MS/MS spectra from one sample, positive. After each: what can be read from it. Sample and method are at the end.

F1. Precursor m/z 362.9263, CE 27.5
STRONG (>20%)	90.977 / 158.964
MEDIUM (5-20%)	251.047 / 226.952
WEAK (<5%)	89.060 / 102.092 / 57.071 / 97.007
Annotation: Likely salt cluster ion: C5H5O10Na6+. Estimated probability 0.94. Retention time: 21.0 min.

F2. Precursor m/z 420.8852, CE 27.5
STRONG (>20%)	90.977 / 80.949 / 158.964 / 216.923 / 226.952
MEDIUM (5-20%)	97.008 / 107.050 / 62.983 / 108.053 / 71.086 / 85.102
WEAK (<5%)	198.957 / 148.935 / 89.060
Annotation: Reads as inorganic or metal-containing ion. Estimated probability 0.80. Retention time: 21.0 min.

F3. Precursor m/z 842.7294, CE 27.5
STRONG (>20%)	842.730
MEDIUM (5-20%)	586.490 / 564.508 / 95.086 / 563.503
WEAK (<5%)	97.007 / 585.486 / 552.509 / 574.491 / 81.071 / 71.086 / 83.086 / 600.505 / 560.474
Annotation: The ion is C52H98NaO6+. What was isolated is the M+1 isotope of that ion. Retention time: 21.0 min.

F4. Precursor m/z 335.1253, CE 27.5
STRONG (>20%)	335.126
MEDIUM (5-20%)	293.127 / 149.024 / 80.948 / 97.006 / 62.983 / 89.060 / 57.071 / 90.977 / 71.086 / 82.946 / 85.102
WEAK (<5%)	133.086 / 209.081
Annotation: The ion is C19H20NaO4+. This ion alone may not settle the call. Retention time: 21.0 min.

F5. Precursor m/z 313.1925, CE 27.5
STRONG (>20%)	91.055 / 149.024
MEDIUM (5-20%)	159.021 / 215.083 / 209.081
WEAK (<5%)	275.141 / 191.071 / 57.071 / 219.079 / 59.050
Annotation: Ranked ion formulas (unconfirmed): C17H30O3P+, score 0.21. By mass alone: 91.055 C7H7+. The spectrum may be mixed. Retention time: 21.0 min.

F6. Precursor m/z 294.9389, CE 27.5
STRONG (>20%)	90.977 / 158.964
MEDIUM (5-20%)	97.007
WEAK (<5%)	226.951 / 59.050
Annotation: Reads as inorganic or metal-containing ion. Estimated probability 0.80. Retention time: 21.1 min.

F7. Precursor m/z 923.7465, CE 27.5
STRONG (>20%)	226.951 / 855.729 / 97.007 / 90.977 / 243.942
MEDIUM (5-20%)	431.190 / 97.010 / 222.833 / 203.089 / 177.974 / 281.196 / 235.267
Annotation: The ion is C57H104KO6+. This ion alone may not settle the call. Some main peaks are unassigned, so the spectrum may be mixed. Retention time: 21.1 min.

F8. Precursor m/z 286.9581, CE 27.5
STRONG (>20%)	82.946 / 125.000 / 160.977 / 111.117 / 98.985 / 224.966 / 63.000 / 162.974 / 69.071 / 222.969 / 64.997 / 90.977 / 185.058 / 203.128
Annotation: The ion is C6H13Cl3O4P+. What was isolated is the M+2 isotope of that ion. The spectrum may be mixed. Retention time: 21.1 min.

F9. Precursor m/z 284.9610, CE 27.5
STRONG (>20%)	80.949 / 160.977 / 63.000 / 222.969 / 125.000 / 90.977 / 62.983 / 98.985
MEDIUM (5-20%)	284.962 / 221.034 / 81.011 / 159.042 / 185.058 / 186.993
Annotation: Tris(2-chloroethyl) phosphate, O=P(OCCCl)(OCCCl)OCCCl; C6H12Cl3O4P, [M+H]+. No standard was run. The spectrum may be mixed. Retention time: 21.1 min.

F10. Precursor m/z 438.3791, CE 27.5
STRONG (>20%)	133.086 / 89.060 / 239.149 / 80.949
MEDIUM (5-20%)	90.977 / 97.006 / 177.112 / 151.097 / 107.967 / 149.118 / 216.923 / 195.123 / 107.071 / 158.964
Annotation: Ion C23H52NO6+, likely [M+NH4]+ of C23H48O6; structure open. Estimated probability 0.90. Retention time: 21.1 min.
Candidates for C23H48O6 [M+NH4]+, with the chance of each: 0.30 2-[2-[2-[2-(2-tridecoxyethoxy)ethoxy]ethoxy]ethoxy]ethanol, CCCCCCCCCCCCCOCCOCCOCCOCCOCCO; 0.07 CCCCCCCCCCCC(C)OCCOCCOCCOCCOCCO (in silico); 0.63 not listed
Assigned peaks: 107.071 = C4H11O3+; 149.118 = C7H17O3+; 151.097 = C6H15O4+; 195.123 = C8H19O5+; 239.149 = C10H23O6+ loss of C13H29N

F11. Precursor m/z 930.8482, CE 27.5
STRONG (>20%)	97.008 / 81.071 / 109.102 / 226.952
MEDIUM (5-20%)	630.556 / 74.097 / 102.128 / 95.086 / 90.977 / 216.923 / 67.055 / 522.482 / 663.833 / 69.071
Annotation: Best ion formula, uncertain: C59H112NO6+. Retention time: 21.1 min.

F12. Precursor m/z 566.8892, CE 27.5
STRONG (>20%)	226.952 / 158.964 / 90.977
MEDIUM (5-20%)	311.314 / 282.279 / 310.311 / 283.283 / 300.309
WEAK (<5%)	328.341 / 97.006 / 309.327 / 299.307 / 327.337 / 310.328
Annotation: Likely salt cluster ion: C8O8F12Na5+. Estimated probability 0.82. Retention time: 21.1 min.

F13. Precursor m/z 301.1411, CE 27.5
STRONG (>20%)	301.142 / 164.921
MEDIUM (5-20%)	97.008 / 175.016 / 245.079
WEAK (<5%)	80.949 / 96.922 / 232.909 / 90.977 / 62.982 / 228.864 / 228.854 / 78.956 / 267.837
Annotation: Best ion formula, uncertain: C16H22NaO4+. A better scan would help confirm this. Retention time: 21.1 min.

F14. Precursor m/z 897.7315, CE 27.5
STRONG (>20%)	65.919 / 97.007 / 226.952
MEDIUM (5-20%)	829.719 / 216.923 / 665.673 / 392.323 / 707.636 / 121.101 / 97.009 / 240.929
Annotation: The ion is C55H102KO6+. This ion alone may not settle the call. Some main peaks are unassigned, so the spectrum may be mixed. Retention time: 21.2 min.

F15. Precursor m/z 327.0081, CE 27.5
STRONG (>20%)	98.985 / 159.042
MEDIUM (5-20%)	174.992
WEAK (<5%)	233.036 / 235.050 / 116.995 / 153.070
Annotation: Best ion formula, uncertain: C9H19Cl3O4P+. Retention time: 21.2 min.

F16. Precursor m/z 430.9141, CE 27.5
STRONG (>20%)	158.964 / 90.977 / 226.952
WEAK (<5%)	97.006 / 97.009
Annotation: Likely salt cluster ion: C6H6O12Na7+. Estimated probability 0.84. Retention time: 21.2 min.

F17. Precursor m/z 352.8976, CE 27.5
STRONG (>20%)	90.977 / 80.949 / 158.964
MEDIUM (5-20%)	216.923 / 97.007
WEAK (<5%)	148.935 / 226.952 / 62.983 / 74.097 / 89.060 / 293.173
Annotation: Reads as inorganic or metal-containing ion. Estimated probability 0.80. Retention time: 21.2 min.

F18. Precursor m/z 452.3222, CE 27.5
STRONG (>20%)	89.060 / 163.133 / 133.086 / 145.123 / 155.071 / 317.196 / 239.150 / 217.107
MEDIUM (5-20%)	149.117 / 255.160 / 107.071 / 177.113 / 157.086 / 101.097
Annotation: Likely Bis[2-(2-butoxyethoxy)ethyl] hexandioate, CCCCOCCOCCOC(=O)CCCCC(=O)OCCOCCOCCCC (C22H42O8, [M+NH4]+). Estimated probability 0.72. Retention time: 21.2 min.
Candidates for C22H42O8 [M+NH4]+, with the chance of each: 0.72 Bis[2-(2-butoxyethoxy)ethyl] hexandioate, CCCCOCCOCCOC(=O)CCCCC(=O)OCCOCCOCCCC; 0.28 not listed
Assigned peaks: 89.060 = C4H9O2+; 101.097 = C6H13O+ (piece *CCOCCCC); 107.071 = C4H11O3+; 133.086 = C6H13O3+; 145.123 = C8H17O2+ (piece *CCOCCOCCCC); 149.117 = C7H17O3+; 155.071 = C8H11O3+; 157.086 = C8H13O3+; 163.133 = C8H19O3+ (piece *OCCOCCOCCCC); 177.113 = C8H17O4+; 217.107 = C10H17O5+; 239.150 = C10H23O6+

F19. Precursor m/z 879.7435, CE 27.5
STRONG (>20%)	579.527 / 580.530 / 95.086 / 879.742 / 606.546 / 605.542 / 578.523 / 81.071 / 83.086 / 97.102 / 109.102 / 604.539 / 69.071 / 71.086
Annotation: Best ion formula, uncertain: C55H100NaO6+. A better scan would help confirm this. The spectrum may be mixed. Retention time: 21.2 min.

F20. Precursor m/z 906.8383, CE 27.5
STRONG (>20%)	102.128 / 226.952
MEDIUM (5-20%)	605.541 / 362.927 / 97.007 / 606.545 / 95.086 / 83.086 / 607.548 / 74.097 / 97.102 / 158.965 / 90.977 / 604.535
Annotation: Best ion formula, uncertain: C57H110NO6+. What was isolated is the M+2 isotope of that ion. Estimated probability 0.72. Retention time: 21.3 min.

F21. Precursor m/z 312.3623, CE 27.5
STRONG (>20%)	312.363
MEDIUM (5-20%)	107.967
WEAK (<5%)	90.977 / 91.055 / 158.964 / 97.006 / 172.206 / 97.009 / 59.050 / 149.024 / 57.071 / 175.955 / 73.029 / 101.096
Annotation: Best ion formula, uncertain: C21H46N+. The call may need more than this one scan. Retention time: 21.3 min.

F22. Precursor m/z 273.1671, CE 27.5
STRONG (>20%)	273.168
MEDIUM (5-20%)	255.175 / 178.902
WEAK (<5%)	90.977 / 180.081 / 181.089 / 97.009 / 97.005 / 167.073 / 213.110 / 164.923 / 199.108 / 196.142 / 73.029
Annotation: The ion is C12H26NaO5+. This ion alone may not settle the call. Retention time: 21.3 min.

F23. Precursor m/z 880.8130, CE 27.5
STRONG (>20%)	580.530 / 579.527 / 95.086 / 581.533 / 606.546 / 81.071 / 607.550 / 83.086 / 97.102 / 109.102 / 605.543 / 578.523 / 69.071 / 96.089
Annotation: By mass alone: 109.102 C8H13+, 97.102 C7H13+, 95.086 C7H11+, 83.086 C6H11+, 81.071 C6H9+, 69.071 C5H9+. Retention time: 21.3 min.

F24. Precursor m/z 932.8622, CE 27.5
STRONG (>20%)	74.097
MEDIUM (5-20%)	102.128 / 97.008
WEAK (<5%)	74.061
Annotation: The ion is C59H114NO6+. Class: Glycerolipids. A better scan would help confirm this. Estimated probability 0.94. Retention time: 21.3 min.

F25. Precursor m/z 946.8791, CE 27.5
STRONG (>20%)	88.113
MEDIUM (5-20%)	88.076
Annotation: The ion is C60H116NO6+. Class: Glycerolipids. A better scan would help confirm this. Estimated probability 0.90. Retention time: 21.3 min.

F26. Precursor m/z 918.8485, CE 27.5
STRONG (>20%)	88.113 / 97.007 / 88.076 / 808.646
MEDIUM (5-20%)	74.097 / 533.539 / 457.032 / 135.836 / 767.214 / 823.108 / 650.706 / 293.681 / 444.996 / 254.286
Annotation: Best ion formula, uncertain: C58H112NO6+. Some main peaks are unassigned, so the spectrum may be mixed. Retention time: 21.3 min.

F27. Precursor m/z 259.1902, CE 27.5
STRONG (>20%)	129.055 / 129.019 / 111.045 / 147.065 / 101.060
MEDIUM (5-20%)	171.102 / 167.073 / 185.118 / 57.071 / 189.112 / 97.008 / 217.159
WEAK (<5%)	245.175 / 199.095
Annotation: Ion C14H27O4+, likely [M+H]+ of C14H26O4; structure open. Class: Fatty Acyls. Estimated probability 1.00. Retention time: 21.4 min.
Candidates for C14H26O4 [M+H]+, with the chance of each: 0.30 Diisobutyl adipate, CC(C)COC(=O)CCCCC(=O)OCC(C)C; 0.21 dibutyladipate, CCCCOC(=O)CCCCC(=O)OCCCC; 0.49 not listed
Assigned peaks: 57.071 = C4H9+; 101.060 = C5H9O2+ loss of C9H18O2; 111.045 = C6H7O2+ loss of C8H20O2; 129.055 = C6H9O3+ loss of C8H18O; 147.065 = C6H11O4+ loss of C8H16; 171.102 = C9H15O3+ loss of C5H12O; 185.118 = C10H17O3+ loss of C4H10O; 245.175 = C13H25O4+ loss of CH2

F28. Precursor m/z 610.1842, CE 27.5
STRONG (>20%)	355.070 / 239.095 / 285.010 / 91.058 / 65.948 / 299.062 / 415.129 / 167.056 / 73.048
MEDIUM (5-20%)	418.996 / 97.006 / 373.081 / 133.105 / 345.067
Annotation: Reads as siloxane background ion. Estimated probability 0.95. Retention time: 21.4 min.

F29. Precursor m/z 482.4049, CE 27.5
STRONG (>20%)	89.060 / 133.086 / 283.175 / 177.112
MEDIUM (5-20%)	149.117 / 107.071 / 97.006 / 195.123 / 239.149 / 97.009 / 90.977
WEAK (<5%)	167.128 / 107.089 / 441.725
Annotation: Ion C25H56NO7+, likely [M+NH4]+ of C25H52O7; structure open. Class: Organooxygen compounds. Estimated probability 0.90. Retention time: 21.4 min.
Candidates for C25H52O7 [M+NH4]+, with the chance of each: 0.27 CCCCCCCCCCCCCOCCOCCOCCOCCOCCOCCO; 0.08 CCCCCCCCCCCC(C)OCCOCCOCCOCCOCCOCCO (in silico); 0.65 not listed
Assigned peaks: 107.071 = C4H11O3+; 149.117 = C7H17O3+; 195.123 = C8H19O5+; 239.149 = C10H23O6+; 283.175 = C12H27O7+ loss of C13H29N

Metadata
Source: Homo sapiens
Mass spectrometer: Thermo Q Exactive Orbitrap
Preparation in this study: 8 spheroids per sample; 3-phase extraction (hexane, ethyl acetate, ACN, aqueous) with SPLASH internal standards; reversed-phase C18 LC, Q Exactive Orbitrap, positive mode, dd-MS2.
Strain: TERT-hWA
Treatment: adipogenic differentiation cocktail
Material: Adipocyte spheroids
Time: day 19
Method: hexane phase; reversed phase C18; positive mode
Extract: hexane phase
Data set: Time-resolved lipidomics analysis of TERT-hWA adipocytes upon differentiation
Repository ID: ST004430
